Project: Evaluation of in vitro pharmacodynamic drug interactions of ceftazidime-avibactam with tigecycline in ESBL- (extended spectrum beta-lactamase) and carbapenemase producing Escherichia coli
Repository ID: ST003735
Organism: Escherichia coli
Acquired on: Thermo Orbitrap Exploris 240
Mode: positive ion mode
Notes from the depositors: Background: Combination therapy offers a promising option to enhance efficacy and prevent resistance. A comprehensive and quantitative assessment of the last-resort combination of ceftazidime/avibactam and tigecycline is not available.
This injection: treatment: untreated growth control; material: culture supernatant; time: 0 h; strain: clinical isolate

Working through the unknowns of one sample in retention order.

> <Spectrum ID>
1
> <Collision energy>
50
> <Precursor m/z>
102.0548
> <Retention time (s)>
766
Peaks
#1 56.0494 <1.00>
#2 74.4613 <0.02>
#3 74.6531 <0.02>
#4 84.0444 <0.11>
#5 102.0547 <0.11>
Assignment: The ion is C4H8NO2+. May be an in-source fragment. (p = 1.00).
Fragment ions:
m/z 56.0494 C3H6N+ (CH2O2 lost)
m/z 84.0444 C4H6NO+ (H2O lost)
m/z 102.0547 C4H8NO2+ precursor

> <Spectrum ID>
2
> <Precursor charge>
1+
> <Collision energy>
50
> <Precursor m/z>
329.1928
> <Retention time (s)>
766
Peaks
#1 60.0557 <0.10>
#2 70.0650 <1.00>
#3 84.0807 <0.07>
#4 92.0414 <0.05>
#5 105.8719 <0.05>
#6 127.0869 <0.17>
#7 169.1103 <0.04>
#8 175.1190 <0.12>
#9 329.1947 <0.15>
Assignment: [M+H]+ of C13H24N6O4; a weak lead is H-Gly-Pro-Arg-OH, NCC(=O)N1CCCC1C(=O)NC(CCCN=C(N)N)C(=O)O or something close to it. Likely class: Polypeptides. (p = 0.67).
Fragment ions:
m/z 70.0650 C4H8N+
m/z 84.0807 C5H10N+
m/z 127.0869 C6H11N2O+
m/z 175.1190 C6H15N4O2+
m/z 329.1947 C13H25N6O4+ precursor
Ranked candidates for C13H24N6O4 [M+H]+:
H-Gly-Pro-Arg-OH, NCC(=O)N1CCCC1C(=O)NC(CCCN=C(N)N)C(=O)O: 67%
none of these: 33%

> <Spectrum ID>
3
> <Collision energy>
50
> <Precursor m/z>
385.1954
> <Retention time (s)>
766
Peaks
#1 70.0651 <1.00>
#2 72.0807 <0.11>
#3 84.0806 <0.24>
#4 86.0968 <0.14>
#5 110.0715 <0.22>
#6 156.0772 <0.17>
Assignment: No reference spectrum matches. No formula scored well. By mass alone: 110.0715 C5H8N3+, 86.0968 C5H12N+, 84.0806 C5H10N+, 72.0807 C4H10N+, 70.0651 C4H8N+. Possible markers: 110.0715 (histidine immonium), 84.0806 (lysine or pipecolate immonium), 70.0651 (proline immonium).
